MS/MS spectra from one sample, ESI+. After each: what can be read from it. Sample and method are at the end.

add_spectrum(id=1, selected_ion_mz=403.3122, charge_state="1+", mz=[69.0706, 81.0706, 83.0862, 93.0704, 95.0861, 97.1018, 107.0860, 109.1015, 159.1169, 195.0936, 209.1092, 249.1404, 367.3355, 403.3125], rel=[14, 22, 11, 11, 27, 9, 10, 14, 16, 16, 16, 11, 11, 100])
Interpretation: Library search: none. Tentative formulas, best first: C27H44Cl+ (score 0.08, explains 100%). Losses from the precursor: HCl to 367.3355. By mass alone: 159.1169 C12H15+, 109.1015 C8H13+, 107.0860 C8H11+, 97.1018 C7H13+, 95.0861 C7H11+, 93.0704 C7H9+, 83.0862 C6H11+, 81.0706 C6H9+, 69.0706 C5H9+. Retention time: 12.7 min.

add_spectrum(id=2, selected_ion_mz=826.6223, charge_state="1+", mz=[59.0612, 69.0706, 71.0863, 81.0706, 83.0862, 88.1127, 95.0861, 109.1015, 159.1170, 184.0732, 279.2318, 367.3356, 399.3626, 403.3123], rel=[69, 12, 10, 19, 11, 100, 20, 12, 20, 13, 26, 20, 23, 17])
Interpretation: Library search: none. No formula scored well. By mass alone: 159.1170 C12H15+, 109.1015 C8H13+, 95.0861 C7H11+, 88.1127 C5H14N+, 83.0862 C6H11+, 81.0706 C6H9+, 71.0863 C5H11+, 69.0706 C5H9+, 59.0612 C2H7N2+. Retention time: 12.5 min.

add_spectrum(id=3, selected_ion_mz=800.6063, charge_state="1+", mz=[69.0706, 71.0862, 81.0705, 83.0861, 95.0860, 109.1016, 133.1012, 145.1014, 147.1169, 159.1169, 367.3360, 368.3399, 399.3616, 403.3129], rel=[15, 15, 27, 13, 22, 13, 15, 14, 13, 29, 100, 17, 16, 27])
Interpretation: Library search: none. No formula scored well. By mass alone: 159.1169 C12H15+, 147.1169 C11H15+, 145.1014 C11H13+, 133.1012 C10H13+, 109.1016 C8H13+, 95.0860 C7H11+, 83.0861 C6H11+, 81.0705 C6H9+, 71.0862 C5H11+, 69.0706 C5H9+. Retention time: 12.5 min.

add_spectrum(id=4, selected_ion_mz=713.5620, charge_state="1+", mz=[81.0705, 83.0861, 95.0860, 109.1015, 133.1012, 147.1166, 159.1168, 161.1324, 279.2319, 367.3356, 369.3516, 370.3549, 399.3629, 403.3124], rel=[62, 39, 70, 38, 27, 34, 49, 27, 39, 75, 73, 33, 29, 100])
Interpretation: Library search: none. No formula scored well. By mass alone: 159.1168 C12H15+, 133.1012 C10H13+, 109.1015 C8H13+, 95.0860 C7H11+, 83.0861 C6H11+, 81.0705 C6H9+. Retention time: 12.4 min.

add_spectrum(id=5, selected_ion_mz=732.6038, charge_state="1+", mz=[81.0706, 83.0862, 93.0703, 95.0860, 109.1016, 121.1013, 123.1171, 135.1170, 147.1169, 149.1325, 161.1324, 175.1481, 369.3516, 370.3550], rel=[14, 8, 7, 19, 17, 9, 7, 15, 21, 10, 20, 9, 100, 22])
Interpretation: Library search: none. No formula scored well. By mass alone: 149.1325 C11H17+, 147.1169 C11H15+, 135.1170 C10H15+, 123.1171 C9H15+, 121.1013 C9H13+, 109.1016 C8H13+, 95.0860 C7H11+, 93.0703 C7H9+, 83.0862 C6H11+, 81.0706 C6H9+. Retention time: 12.6 min.

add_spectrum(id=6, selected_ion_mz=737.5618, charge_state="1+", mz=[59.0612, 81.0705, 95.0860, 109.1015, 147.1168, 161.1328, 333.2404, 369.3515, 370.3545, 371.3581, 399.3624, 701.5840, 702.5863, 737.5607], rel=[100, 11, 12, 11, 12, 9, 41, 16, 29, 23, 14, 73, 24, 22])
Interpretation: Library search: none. No formula scored well. By mass alone: 161.1328 C12H17+, 147.1168 C11H15+, 109.1015 C8H13+, 95.0860 C7H11+, 81.0705 C6H9+, 59.0612 C2H7N2+. Retention time: 12.4 min.

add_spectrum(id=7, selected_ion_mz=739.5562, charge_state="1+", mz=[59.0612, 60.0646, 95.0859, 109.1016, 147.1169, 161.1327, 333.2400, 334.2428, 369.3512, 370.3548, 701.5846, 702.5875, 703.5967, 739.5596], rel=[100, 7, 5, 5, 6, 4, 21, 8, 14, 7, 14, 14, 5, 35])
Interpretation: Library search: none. No formula scored well. By mass alone: 147.1169 C11H15+, 95.0859 C7H11+, 59.0612 C2H7N2+. Retention time: 12.6 min.

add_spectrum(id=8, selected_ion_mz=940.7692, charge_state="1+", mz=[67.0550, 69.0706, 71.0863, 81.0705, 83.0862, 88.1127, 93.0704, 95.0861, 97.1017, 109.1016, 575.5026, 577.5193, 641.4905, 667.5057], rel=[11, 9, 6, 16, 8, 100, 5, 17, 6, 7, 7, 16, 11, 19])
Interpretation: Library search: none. No formula scored well. By mass alone: 109.1016 C8H13+, 97.1017 C7H13+, 95.0861 C7H11+, 88.1127 C5H14N+, 83.0862 C6H11+, 81.0705 C6H9+, 71.0863 C5H11+, 69.0706 C5H9+, 67.0550 C5H7+. Retention time: 12.6 min.

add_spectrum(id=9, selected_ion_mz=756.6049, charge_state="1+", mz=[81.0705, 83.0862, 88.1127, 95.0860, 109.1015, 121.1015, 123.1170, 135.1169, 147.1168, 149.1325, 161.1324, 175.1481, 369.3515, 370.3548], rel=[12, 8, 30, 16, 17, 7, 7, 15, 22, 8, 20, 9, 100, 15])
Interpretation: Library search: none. No formula scored well. By mass alone: 149.1325 C11H17+, 147.1168 C11H15+, 135.1169 C10H15+, 123.1170 C9H15+, 121.1015 C9H13+, 109.1015 C8H13+, 95.0860 C7H11+, 88.1127 C5H14N+, 83.0862 C6H11+, 81.0705 C6H9+. Retention time: 12.5 min.

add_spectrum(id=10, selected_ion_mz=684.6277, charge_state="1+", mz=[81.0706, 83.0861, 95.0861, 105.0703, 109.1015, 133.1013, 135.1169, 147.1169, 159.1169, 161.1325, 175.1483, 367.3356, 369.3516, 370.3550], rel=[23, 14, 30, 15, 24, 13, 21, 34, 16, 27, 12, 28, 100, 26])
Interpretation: Likely formula C45H78O3 ([M+NH4]+, ion C45H82NO3+). Likely class: Steroids and steroid derivatives. Retention time: 12.5 min.
Fragment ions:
  m/z 81.0706 C6H9+
  m/z 83.0861 C6H11+
  m/z 95.0861 C7H11+
  m/z 105.0703 C8H9+
  m/z 109.1015 C8H13+
  m/z 133.1013 C10H13+
  m/z 135.1169 C10H15+
  m/z 147.1169 C11H15+
  m/z 159.1169 C12H15+
  m/z 161.1325 C12H17+
  m/z 175.1483 C13H19+
  m/z 367.3356 C27H43+
  m/z 369.3516 C27H45+

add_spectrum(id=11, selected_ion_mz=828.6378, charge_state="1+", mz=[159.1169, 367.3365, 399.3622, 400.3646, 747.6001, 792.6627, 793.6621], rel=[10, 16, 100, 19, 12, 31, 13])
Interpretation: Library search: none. No formula scored well. Losses from the precursor: HCl to 792.6627. By mass alone: 159.1169 C12H15+. Retention time: 12.7 min.

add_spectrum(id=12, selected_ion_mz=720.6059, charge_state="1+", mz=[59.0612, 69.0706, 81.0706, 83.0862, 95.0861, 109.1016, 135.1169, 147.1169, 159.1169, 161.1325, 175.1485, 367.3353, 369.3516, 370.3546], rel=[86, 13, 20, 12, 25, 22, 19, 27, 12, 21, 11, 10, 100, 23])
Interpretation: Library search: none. No formula scored well. By mass alone: 161.1325 C12H17+, 159.1169 C12H15+, 147.1169 C11H15+, 135.1169 C10H15+, 109.1016 C8H13+, 95.0861 C7H11+, 83.0862 C6H11+, 81.0706 C6H9+, 69.0706 C5H9+, 59.0612 C2H7N2+. Retention time: 12.7 min.

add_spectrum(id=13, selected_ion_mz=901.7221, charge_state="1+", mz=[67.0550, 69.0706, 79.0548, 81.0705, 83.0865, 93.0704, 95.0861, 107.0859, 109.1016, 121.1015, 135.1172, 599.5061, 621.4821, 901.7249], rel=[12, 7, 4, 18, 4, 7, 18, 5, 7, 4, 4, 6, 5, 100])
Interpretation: Ion formula probably C57H98NaO6+. Retention time: 12.6 min.
Fragment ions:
  m/z 67.0550 C5H7+
  m/z 69.0706 C5H9+
  m/z 79.0548 C6H7+
  m/z 81.0705 C6H9+
  m/z 83.0865 C6H11+
  m/z 93.0704 C7H9+
  m/z 95.0861 C7H11+
  m/z 107.0859 C8H11+
  m/z 109.1016 C8H13+
  m/z 121.1015 C9H13+
  m/z 135.1172 C10H15+
  m/z 901.7249 precursor

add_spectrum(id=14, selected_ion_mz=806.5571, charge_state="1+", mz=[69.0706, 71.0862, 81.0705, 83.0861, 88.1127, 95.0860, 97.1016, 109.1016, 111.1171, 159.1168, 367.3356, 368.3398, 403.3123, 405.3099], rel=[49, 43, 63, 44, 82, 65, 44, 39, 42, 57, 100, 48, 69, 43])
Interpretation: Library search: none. No formula scored well. By mass alone: 111.1171 C8H15+, 109.1016 C8H13+, 97.1016 C7H13+, 95.0860 C7H11+, 88.1127 C5H14N+, 83.0861 C6H11+, 81.0705 C6H9+, 71.0862 C5H11+, 69.0706 C5H9+. Retention time: 12.8 min.

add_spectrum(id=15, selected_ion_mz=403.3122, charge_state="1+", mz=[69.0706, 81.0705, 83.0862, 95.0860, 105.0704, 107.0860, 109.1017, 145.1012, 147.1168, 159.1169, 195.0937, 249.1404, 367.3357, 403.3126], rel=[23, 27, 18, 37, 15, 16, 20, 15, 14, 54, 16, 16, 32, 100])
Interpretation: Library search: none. Tentative formulas, best first: C27H44Cl+ (score 0.08, explains 100%). Losses from the precursor: HCl to 367.3357. By mass alone: 159.1169 C12H15+, 147.1168 C11H15+, 145.1012 C11H13+, 109.1017 C8H13+, 107.0860 C8H11+, 105.0704 C8H9+, 95.0860 C7H11+, 83.0862 C6H11+, 81.0705 C6H9+, 69.0706 C5H9+. Retention time: 12.8 min.

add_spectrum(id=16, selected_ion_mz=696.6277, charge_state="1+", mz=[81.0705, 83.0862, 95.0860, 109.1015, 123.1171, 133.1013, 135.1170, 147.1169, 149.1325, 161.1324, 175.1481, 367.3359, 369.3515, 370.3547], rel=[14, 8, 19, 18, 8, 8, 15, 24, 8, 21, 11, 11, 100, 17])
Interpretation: Likely formula C46H78O3 ([M+NH4]+, ion C46H82NO3+). Retention time: 12.5 min.
Fragment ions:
  m/z 81.0705 C6H9+
  m/z 83.0862 C6H11+
  m/z 95.0860 C7H11+
  m/z 109.1015 C8H13+
  m/z 123.1171 C9H15+
  m/z 133.1013 C10H13+
  m/z 135.1170 C10H15+
  m/z 147.1169 C11H15+
  m/z 149.1325 C11H17+
  m/z 161.1324 C12H17+
  m/z 175.1481 C13H19+
  m/z 367.3359 C27H43+
  m/z 369.3515 C27H45+

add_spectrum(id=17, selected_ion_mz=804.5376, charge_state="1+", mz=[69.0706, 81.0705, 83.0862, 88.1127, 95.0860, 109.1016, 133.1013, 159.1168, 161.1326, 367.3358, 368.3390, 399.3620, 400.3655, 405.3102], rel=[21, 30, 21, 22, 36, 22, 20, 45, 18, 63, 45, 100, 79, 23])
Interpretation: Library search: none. No formula scored well. By mass alone: 161.1326 C12H17+, 159.1168 C12H15+, 133.1013 C10H13+, 109.1016 C8H13+, 95.0860 C7H11+, 88.1127 C5H14N+, 83.0862 C6H11+, 81.0705 C6H9+, 69.0706 C5H9+. Retention time: 12.6 min.

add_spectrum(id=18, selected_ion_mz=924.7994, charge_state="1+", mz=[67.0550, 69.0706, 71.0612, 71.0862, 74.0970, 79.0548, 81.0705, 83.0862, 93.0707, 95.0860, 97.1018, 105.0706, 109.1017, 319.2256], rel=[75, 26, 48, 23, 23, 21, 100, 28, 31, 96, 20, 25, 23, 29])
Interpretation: Ion formula probably C59H106NO6+. Retention time: 12.6 min.
Fragment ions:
  m/z 67.0550 C5H7+
  m/z 69.0706 C5H9+
  m/z 71.0862 C5H11+
  m/z 79.0548 C6H7+
  m/z 81.0705 C6H9+
  m/z 83.0862 C6H11+
  m/z 93.0707 C7H9+
  m/z 95.0860 C7H11+
  m/z 97.1018 C7H13+
  m/z 105.0706 C8H9+
  m/z 109.1017 C8H13+
  m/z 319.2256 C20H31O3+

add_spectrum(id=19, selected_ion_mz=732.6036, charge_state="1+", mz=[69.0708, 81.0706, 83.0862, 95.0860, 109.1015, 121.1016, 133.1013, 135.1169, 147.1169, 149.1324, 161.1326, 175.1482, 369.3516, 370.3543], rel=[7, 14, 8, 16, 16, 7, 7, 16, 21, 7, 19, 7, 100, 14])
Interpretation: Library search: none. No formula scored well. By mass alone: 161.1326 C12H17+, 149.1324 C11H17+, 147.1169 C11H15+, 135.1169 C10H15+, 133.1013 C10H13+, 121.1016 C9H13+, 109.1015 C8H13+, 95.0860 C7H11+, 83.0862 C6H11+, 81.0706 C6H9+, 69.0708 C5H9+. Retention time: 12.5 min.

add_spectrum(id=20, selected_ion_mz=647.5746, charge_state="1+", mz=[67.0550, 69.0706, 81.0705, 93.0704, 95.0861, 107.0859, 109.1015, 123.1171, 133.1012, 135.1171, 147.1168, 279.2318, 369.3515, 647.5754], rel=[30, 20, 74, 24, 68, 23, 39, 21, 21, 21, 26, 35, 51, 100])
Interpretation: A weak lead: CE 18:3, C45H74O2, [M+H]+. Retention time: 12.4 min.
Fragment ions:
  m/z 67.0550 C5H7+
  m/z 69.0706 C5H9+
  m/z 81.0705 C6H9+
  m/z 93.0704 C7H9+
  m/z 95.0861 C7H11+
  m/z 107.0859 C8H11+
  m/z 109.1015 C8H13+
  m/z 123.1171 C9H15+
  m/z 133.1012 C10H13+
  m/z 135.1171 C10H15+
  m/z 147.1168 C11H15+
  m/z 279.2318 C18H31O2+
  m/z 369.3515 C27H45+
  m/z 647.5754 precursor

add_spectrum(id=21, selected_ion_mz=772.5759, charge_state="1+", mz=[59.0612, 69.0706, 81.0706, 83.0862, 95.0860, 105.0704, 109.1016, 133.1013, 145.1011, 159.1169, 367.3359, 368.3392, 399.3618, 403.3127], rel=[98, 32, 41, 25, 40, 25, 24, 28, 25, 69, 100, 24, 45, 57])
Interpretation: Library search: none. No formula scored well. By mass alone: 159.1169 C12H15+, 145.1011 C11H13+, 133.1013 C10H13+, 109.1016 C8H13+, 105.0704 C8H9+, 95.0860 C7H11+, 83.0862 C6H11+, 81.0706 C6H9+, 69.0706 C5H9+, 59.0612 C2H7N2+. Retention time: 12.5 min.

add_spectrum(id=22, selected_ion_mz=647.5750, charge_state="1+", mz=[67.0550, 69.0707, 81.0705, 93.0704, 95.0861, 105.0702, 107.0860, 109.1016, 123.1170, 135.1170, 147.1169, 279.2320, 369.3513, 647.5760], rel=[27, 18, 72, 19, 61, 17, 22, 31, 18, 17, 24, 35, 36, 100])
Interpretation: A weak lead: CE 18:3, C45H74O2, [M+H]+. Retention time: 12.5 min.
Fragment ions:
  m/z 67.0550 C5H7+
  m/z 69.0707 C5H9+
  m/z 81.0705 C6H9+
  m/z 93.0704 C7H9+
  m/z 95.0861 C7H11+
  m/z 105.0702 C8H9+
  m/z 107.0860 C8H11+
  m/z 109.1016 C8H13+
  m/z 123.1170 C9H15+
  m/z 135.1170 C10H15+
  m/z 147.1169 C11H15+
  m/z 279.2320 C18H31O2+
  m/z 369.3513 C27H45+
  m/z 647.5760 precursor

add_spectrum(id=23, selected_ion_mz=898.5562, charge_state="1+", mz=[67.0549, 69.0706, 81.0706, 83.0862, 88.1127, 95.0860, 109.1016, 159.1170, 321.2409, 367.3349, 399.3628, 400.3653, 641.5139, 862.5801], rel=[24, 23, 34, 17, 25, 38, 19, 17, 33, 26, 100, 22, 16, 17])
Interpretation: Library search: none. No formula scored well. Losses from the precursor: HCl to 862.5801. By mass alone: 159.1170 C12H15+, 109.1016 C8H13+, 95.0860 C7H11+, 88.1127 C5H14N+, 83.0862 C6H11+, 81.0706 C6H9+, 69.0706 C5H9+, 67.0549 C5H7+. Retention time: 12.5 min.

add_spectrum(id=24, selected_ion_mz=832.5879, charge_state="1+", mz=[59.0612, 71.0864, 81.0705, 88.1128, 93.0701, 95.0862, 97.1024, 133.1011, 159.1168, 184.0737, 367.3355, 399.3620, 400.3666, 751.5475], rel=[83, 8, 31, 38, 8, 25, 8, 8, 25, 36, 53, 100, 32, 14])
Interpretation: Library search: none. No formula scored well. By mass alone: 159.1168 C12H15+, 133.1011 C10H13+, 97.1024 C7H13+, 95.0862 C7H11+, 93.0701 C7H9+, 88.1128 C5H14N+, 81.0705 C6H9+, 71.0864 C5H11+, 59.0612 C2H7N2+. Retention time: 13.0 min.

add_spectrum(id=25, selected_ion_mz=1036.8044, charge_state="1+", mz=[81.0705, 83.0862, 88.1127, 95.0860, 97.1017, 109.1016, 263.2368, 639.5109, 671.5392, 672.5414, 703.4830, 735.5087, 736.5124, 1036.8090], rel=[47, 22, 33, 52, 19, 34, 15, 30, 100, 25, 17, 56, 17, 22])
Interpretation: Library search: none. No formula scored well. By mass alone: 109.1016 C8H13+, 97.1017 C7H13+, 95.0860 C7H11+, 88.1127 C5H14N+, 83.0862 C6H11+, 81.0705 C6H9+. Retention time: 12.6 min.

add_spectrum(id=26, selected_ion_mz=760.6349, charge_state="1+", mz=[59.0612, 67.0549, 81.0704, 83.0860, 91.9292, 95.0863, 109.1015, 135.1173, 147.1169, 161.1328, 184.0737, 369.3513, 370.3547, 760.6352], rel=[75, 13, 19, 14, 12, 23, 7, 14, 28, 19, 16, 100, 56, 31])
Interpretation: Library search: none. No formula scored well. By mass alone: 161.1328 C12H17+, 147.1169 C11H15+, 135.1173 C10H15+, 109.1015 C8H13+, 95.0863 C7H11+, 83.0860 C6H11+, 81.0704 C6H9+, 67.0549 C5H7+, 59.0612 C2H7N2+. Retention time: 12.6 min.

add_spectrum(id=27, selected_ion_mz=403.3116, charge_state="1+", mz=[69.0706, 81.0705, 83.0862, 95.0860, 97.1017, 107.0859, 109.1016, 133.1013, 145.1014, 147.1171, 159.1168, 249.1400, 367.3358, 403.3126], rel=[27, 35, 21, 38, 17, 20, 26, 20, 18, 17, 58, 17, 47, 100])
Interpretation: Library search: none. No formula scored well. Losses from the precursor: HCl to 367.3358. By mass alone: 159.1168 C12H15+, 147.1171 C11H15+, 145.1014 C11H13+, 133.1013 C10H13+, 109.1016 C8H13+, 107.0859 C8H11+, 97.1017 C7H13+, 95.0860 C7H11+, 83.0862 C6H11+, 81.0705 C6H9+, 69.0706 C5H9+. Retention time: 12.5 min.

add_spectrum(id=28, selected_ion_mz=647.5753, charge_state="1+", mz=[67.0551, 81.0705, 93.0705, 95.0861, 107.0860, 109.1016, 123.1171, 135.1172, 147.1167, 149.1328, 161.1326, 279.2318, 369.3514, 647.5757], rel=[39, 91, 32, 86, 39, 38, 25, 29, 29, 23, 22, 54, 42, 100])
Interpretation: A weak lead: CE 18:3, C45H74O2, [M+H]+. Retention time: 12.7 min.
Fragment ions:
  m/z 67.0551 C5H7+
  m/z 81.0705 C6H9+
  m/z 93.0705 C7H9+
  m/z 95.0861 C7H11+
  m/z 107.0860 C8H11+
  m/z 109.1016 C8H13+
  m/z 123.1171 C9H15+
  m/z 135.1172 C10H15+
  m/z 147.1167 C11H15+
  m/z 149.1328 C11H17+
  m/z 161.1326 C12H17+
  m/z 279.2318 C18H31O2+
  m/z 369.3514 C27H45+
  m/z 647.5757 precursor

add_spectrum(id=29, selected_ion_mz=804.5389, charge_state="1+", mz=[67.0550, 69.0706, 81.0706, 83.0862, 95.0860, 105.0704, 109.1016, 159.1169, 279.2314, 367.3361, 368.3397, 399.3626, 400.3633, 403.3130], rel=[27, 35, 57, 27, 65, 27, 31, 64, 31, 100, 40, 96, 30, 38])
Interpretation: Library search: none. No formula scored well. By mass alone: 159.1169 C12H15+, 109.1016 C8H13+, 105.0704 C8H9+, 95.0860 C7H11+, 83.0862 C6H11+, 81.0706 C6H9+, 69.0706 C5H9+, 67.0550 C5H7+. Retention time: 12.5 min.

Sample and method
Source: Homo sapiens
Material: plasma
Extract: chloroform/methanol (2:1)
Dataset: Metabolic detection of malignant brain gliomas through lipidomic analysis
